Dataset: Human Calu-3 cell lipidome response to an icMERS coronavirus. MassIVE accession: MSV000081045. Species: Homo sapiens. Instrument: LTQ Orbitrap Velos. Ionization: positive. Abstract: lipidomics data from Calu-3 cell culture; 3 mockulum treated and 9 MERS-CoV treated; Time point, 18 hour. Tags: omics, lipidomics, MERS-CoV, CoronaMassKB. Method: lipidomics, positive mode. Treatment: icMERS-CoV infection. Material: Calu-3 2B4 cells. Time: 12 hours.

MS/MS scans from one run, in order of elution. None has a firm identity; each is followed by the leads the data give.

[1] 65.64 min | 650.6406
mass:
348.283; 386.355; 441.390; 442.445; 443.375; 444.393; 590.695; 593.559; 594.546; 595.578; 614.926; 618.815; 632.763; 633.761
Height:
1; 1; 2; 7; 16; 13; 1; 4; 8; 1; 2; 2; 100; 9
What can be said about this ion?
Ion formula probably C42H84NO3+. A better scan would help confirm this.

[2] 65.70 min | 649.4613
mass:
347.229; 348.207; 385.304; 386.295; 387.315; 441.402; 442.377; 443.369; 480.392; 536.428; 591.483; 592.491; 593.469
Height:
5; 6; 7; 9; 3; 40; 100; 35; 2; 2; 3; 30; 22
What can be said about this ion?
Ion formula probably C42H64O3P+. The selected precursor is its M+2 isotope peak.

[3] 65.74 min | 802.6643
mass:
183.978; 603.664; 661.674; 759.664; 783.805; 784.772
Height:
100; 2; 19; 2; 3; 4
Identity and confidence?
Ion formula probably C46H93NO7P+. A better scan would help confirm this.

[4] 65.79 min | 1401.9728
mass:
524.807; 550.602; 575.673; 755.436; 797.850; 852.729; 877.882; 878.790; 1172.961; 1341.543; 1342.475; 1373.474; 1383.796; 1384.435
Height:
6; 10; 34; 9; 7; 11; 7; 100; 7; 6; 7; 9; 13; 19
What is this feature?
Ion formula probably C77H143O17P2+. This ion alone may not settle the call. Some main peaks are unassigned, so the spectrum may be mixed.

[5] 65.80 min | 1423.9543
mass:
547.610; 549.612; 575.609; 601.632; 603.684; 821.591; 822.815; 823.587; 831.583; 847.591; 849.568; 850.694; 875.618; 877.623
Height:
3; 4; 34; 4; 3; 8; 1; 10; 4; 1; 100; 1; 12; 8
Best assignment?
Ion formula probably C77H142NaO17P2+. A better scan would help confirm this. Some main peaks are unassigned, so the spectrum may be mixed.

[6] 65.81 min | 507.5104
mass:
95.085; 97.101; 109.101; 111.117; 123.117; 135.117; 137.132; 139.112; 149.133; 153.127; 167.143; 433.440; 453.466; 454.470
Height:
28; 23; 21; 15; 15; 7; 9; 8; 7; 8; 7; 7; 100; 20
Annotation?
Ion formula probably C34H67O2+.
Fragment ions: m/z 453.466 C30H61O2+; m/z 433.440 C30H57O+; m/z 167.143 C11H19O+; m/z 153.127 C10H17O+; m/z 149.133 C11H17+; m/z 139.112 C9H15O+; m/z 137.132 C10H17+; m/z 135.117 C10H15+; m/z 123.117 C9H15+; m/z 111.117 C8H15+; m/z 109.101 C8H13+; m/z 97.101 C7H13+; m/z 95.085 C7H11+

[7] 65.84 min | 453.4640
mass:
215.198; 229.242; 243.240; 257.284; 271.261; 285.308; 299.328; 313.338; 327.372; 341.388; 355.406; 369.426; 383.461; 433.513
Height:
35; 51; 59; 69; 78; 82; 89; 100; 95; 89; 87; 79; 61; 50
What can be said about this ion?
Ion formula probably C30H61O2+. Some main peaks are unassigned, so the spectrum may be mixed.

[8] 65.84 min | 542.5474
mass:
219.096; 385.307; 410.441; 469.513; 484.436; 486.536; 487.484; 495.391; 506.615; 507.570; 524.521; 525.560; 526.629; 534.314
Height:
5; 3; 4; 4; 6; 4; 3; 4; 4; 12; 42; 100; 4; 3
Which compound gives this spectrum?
Ion formula probably C34H72NO3+. A better scan would help confirm this.
